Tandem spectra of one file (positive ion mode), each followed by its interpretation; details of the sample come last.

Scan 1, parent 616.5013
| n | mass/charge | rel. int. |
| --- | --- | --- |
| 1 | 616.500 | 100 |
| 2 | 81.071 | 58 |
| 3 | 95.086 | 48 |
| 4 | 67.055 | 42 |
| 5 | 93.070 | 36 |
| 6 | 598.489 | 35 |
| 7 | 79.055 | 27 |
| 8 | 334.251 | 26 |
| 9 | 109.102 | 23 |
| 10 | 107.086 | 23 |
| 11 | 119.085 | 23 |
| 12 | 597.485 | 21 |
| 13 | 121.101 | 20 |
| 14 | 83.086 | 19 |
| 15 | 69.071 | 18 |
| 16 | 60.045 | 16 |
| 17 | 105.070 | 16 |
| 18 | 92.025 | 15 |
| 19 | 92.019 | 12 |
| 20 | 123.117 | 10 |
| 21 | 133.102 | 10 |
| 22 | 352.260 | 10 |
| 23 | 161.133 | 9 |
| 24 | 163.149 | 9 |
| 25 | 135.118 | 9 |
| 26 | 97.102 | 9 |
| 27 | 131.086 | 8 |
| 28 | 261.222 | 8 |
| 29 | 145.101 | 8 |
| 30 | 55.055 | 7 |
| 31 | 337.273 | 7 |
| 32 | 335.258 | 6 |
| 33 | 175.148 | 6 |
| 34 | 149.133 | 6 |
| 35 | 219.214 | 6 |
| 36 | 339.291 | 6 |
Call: Tentative composition C39H67O5+. What was isolated is the M+1 isotope of that ion. Elutes at 876 s.

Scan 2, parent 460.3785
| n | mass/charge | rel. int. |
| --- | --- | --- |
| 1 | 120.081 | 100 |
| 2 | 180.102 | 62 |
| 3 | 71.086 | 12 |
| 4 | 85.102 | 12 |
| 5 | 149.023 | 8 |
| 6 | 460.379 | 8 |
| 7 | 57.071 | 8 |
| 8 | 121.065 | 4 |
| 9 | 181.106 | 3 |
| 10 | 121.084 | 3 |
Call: Ion C29H50NO3+, likely [M+H]+ of C29H49NO3; structure open. Likely class: Carboxylic acids and derivatives. Elutes at 567 s.
Annotated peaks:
- 57.071: C4H9+
- 71.086: C5H11+
- 85.102: C6H13+
- 120.081: C8H10N+
- 149.023: C8H5O3+
- 180.102: C10H14NO2+
- 460.379: precursor
Possible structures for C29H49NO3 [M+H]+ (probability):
- Phe-C20:0, CCCCCCCCCCCCCCCCCCCC(=O)NC(Cc1ccccc1)C(=O)O (0.09)
- CCCCCCCCCCCCCCCCCCC(=O)NC(Cc1ccccc1)C(=O)OC (in silico) (0.07)
- not listed (0.84)

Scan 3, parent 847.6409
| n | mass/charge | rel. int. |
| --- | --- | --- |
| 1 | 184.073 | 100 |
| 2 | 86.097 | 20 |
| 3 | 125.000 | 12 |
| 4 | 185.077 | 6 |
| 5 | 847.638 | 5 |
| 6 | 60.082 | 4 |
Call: Probably PC O-42:7, C50H88NO7P, as [M+H]+. What was isolated is the M+1 isotope of that ion. Elutes at 905 s.

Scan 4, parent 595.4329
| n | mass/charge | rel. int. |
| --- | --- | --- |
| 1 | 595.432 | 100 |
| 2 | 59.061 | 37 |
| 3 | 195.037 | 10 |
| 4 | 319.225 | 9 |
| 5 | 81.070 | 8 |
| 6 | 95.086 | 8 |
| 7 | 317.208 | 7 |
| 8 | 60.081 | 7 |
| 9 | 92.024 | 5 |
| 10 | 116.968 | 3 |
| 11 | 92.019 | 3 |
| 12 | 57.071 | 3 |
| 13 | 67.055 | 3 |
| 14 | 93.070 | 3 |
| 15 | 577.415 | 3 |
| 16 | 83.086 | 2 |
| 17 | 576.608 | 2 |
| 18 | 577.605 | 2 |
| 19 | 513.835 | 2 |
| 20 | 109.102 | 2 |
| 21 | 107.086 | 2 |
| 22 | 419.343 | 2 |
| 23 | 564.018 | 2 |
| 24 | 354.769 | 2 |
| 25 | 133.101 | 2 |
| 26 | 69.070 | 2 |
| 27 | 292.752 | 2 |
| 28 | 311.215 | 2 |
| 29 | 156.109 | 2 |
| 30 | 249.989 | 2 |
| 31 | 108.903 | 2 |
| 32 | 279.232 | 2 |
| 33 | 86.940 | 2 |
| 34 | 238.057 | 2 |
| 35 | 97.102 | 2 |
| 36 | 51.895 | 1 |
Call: By mass alone: 133.101 C10H13+, 109.102 C8H13+, 107.086 C8H11+, 95.086 C7H11+, 93.070 C7H9+, 83.086 C6H11+, 81.070 C6H9+, 69.070 C5H9+, 67.055 C5H7+, 60.081 C3H10N+, 57.071 C4H9+. Elutes at 612 s.

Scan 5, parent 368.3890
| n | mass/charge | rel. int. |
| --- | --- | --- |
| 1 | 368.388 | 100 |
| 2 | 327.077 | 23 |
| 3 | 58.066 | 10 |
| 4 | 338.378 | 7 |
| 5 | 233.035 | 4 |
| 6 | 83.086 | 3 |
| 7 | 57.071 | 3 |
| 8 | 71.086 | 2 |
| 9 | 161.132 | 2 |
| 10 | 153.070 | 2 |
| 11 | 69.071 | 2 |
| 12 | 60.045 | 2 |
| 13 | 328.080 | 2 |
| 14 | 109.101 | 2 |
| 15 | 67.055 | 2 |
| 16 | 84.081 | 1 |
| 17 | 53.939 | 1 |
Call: By mass alone: 109.101 C8H13+, 84.081 C5H10N+, 83.086 C6H11+, 71.086 C5H11+, 69.071 C5H9+, 67.055 C5H7+, 60.045 C2H6NO+, 58.066 C3H8N+, 57.071 C4H9+. Elutes at 900 s.

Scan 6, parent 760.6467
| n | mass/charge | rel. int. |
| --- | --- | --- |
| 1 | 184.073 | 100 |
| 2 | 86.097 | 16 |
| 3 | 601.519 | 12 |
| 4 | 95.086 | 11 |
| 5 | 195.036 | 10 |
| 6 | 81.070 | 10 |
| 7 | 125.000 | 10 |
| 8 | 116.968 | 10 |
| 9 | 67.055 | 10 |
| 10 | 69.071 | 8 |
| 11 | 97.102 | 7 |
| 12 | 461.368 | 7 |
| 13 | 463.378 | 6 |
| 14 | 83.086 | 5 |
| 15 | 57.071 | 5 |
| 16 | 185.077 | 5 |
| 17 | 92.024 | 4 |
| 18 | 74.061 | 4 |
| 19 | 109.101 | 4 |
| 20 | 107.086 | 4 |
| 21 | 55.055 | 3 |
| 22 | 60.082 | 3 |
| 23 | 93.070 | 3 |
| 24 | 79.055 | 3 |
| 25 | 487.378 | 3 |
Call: By mass alone: 97.102 C7H13+, 95.086 C7H11+, 86.097 C5H12N+, 83.086 C6H11+, 81.070 C6H9+, 69.071 C5H9+, 67.055 C5H7+. Elutes at 1016 s.

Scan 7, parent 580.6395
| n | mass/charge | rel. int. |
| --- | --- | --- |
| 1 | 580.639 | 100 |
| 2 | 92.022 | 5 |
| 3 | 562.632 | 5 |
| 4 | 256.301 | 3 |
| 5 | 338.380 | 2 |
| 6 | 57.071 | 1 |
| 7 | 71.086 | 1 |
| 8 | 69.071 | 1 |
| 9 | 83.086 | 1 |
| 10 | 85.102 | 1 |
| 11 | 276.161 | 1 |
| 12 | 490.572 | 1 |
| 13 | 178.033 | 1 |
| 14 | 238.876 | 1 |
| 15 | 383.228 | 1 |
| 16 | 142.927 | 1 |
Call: Ion formula C39H82NO+; adduct and structure open. Elutes at 723 s.

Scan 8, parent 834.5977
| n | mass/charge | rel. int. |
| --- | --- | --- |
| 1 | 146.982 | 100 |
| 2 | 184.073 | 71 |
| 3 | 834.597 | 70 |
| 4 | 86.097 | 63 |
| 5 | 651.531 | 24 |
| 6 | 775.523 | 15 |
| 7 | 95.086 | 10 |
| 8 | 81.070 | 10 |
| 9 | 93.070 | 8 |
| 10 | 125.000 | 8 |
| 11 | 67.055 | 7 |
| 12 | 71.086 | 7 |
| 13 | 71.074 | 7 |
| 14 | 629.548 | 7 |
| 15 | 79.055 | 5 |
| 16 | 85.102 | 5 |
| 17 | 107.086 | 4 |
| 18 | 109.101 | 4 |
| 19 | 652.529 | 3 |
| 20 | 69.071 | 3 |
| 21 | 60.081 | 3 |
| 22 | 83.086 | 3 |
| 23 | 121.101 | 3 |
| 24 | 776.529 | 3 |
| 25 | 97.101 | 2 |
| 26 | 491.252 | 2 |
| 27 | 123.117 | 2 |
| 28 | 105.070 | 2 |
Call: Ion C46H86NNaO8P+, likely [M+Na]+ of C46H86NO8P; structure open. Likely class: Glycerophospholipids. Elutes at 903 s.
Annotated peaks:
- 67.055: C5H7+
- 71.086: C5H11+
- 79.055: C6H7+
- 81.070: C6H9+
- 85.102: C6H13+
- 86.097: C5H12N+
- 93.070: C7H9+
- 95.086: C7H11+
- 107.086: C8H11+
- 146.982: C2H5NaO4P+
- 629.548: C39H74NaO4+
- 834.597: precursor

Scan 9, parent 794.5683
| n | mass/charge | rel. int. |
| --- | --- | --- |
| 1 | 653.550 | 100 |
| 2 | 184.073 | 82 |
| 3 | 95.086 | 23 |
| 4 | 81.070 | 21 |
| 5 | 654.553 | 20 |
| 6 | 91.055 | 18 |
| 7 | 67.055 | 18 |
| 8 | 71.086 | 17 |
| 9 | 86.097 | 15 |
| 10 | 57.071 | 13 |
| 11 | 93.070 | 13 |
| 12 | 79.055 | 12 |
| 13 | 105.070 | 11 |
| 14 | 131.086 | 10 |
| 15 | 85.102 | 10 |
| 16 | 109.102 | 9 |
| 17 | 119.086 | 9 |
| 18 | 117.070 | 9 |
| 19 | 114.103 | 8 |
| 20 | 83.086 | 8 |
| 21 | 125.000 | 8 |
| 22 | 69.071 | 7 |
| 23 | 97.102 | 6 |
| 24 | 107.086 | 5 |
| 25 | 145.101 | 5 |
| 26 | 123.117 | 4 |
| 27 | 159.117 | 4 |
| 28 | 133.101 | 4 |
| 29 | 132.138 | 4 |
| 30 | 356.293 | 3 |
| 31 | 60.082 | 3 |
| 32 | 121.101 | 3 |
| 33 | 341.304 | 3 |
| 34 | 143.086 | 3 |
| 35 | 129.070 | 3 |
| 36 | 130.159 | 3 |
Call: Ion formula C45H81NO8P+; adduct and structure open. Elutes at 896 s.
Annotated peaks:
- 57.071: C4H9+
- 67.055: C5H7+
- 69.071: C5H9+
- 71.086: C5H11+
- 79.055: C6H7+
- 81.070: C6H9+
- 83.086: C6H11+
- 85.102: C6H13+
- 86.097: C5H12N+
- 91.055: C7H7+
- 93.070: C7H9+
- 95.086: C7H11+
- 97.102: C7H13+
- 105.070: C8H9+
- 107.086: C8H11+
- 109.102: C8H13+
- 117.070: C9H9+
- 119.086: C9H11+
- 123.117: C9H15+
- 125.000: C2H6O4P+
- 131.086: C10H11+
- 145.101: C11H13+
- 184.073: C5H15NO4P+

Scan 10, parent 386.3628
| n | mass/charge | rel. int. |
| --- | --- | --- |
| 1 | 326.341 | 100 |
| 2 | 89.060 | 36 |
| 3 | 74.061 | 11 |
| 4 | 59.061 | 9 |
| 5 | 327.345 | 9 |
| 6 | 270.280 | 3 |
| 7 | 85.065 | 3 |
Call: Ion formula C23H48NO3+; adduct and structure open. Elutes at 564 s.

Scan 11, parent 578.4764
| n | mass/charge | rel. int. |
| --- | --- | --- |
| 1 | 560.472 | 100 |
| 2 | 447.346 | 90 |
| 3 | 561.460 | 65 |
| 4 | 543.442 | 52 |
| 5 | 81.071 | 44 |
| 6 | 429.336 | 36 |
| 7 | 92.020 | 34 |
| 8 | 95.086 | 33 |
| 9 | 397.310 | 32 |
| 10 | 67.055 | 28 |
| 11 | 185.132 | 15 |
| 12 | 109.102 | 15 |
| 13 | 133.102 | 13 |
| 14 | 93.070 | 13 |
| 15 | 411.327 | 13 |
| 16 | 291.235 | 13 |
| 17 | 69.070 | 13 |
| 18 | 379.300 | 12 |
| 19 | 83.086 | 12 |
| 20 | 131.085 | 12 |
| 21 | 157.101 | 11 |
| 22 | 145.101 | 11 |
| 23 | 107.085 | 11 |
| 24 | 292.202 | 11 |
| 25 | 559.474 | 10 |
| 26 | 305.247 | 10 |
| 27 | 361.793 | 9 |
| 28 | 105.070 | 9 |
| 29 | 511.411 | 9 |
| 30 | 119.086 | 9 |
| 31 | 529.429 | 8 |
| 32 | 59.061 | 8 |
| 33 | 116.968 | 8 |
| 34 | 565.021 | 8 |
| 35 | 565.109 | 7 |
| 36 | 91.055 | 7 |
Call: Losses from the precursor: H2O + NH3 to 543.442. By mass alone: 157.101 C12H13+, 133.102 C10H13+, 131.085 C10H11+, 119.086 C9H11+, 109.102 C8H13+, 107.085 C8H11+, 105.070 C8H9+, 95.086 C7H11+, 93.070 C7H9+, 91.055 C7H7+, 83.086 C6H11+, 81.071 C6H9+, 69.070 C5H9+, 67.055 C5H7+. Elutes at 524 s.

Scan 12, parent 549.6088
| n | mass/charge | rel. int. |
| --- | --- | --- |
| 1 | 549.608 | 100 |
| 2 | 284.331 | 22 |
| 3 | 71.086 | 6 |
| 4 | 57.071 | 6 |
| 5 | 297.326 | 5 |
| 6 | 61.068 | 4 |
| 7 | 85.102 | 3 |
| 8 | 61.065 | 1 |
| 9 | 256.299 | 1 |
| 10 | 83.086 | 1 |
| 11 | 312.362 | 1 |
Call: By mass alone: 85.102 C6H13+, 71.086 C5H11+, 61.065 C3H9O+. Elutes at 944 s.

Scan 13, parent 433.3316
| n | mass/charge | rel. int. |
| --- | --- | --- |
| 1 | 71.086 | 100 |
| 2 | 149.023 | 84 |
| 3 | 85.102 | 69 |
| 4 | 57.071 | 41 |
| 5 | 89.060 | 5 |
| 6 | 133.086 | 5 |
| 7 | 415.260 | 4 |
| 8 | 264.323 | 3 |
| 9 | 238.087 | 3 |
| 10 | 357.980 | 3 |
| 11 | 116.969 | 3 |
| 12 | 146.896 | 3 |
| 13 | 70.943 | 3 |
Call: Ion C27H45O4+, likely [M+H]+ of C27H44O4; structure open. Likely class: Benzene and substituted derivatives. Elutes at 877 s.
Annotated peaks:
- 57.071: C4H9+
- 71.086: C5H11+
- 85.102: C6H13+
- 149.023: C8H5O3+
Possible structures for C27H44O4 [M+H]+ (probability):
- CC(C)CCCCCCCOC(=O)c1ccccc1C(=O)OCCCCCCC(C)C (0.14)
- 2-O-decyl 1-O-nonyl benzene-1,2-dicarboxylate, CCCCCCCCCCOC(=O)c1ccccc1C(=O)OCCCCCCCCC (0.09)
- not listed (0.77)

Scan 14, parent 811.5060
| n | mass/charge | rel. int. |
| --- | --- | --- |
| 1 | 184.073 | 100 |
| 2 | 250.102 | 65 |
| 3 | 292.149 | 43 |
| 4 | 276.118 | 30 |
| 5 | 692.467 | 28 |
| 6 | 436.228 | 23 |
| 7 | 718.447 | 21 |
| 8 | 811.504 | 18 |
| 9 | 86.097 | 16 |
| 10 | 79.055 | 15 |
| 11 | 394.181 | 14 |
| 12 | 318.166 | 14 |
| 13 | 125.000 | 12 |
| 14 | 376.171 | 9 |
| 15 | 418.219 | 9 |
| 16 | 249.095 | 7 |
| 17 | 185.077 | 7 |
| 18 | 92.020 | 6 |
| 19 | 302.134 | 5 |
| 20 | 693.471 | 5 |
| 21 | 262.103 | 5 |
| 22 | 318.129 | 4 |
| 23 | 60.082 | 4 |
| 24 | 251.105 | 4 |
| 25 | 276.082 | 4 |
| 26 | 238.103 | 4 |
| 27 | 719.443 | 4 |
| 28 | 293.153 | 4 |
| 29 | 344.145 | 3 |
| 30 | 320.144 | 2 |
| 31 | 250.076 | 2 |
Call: By mass alone: 86.097 C5H12N+, 79.055 C6H7+. Elutes at 534 s.

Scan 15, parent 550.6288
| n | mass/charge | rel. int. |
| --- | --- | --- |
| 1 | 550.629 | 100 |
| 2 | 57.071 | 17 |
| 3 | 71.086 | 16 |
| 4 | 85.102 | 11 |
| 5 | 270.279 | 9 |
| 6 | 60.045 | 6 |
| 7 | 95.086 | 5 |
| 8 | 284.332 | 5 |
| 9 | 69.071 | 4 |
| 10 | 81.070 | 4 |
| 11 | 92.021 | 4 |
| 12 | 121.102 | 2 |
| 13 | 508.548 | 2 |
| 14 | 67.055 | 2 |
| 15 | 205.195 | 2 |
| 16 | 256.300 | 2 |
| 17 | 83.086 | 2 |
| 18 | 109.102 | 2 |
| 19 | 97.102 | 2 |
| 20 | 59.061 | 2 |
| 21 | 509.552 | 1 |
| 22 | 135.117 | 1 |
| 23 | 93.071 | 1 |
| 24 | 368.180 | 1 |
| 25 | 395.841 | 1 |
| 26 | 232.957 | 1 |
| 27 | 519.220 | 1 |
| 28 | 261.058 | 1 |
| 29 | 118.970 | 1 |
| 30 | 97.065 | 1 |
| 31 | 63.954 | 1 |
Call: Tentative composition C38H80N+. Likely class: Organonitrogen compounds. Elutes at 992 s.
Annotated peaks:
- 57.071: C4H9+
- 69.071: C5H9+
- 71.086: C5H11+
- 83.086: C6H11+
- 85.102: C6H13+
- 97.102: C7H13+
- 256.300: C17H38N+
- 284.332: C19H42N+
- 550.629: precursor

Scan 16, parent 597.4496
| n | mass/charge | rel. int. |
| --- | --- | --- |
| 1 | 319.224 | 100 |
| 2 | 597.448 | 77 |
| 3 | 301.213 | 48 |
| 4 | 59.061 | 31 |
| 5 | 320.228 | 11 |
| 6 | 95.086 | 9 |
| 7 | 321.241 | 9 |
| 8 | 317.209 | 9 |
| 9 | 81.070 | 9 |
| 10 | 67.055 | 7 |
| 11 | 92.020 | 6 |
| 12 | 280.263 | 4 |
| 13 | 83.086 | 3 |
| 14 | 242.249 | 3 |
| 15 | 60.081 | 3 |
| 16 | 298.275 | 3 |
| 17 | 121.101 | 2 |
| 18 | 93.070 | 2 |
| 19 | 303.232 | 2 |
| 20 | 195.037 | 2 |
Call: Tentative composition C36H62NaO5+. This ion alone may not settle the call. Elutes at 608 s.

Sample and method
Organism: Homo sapiens
Instrument: Q-Exactive MS
Study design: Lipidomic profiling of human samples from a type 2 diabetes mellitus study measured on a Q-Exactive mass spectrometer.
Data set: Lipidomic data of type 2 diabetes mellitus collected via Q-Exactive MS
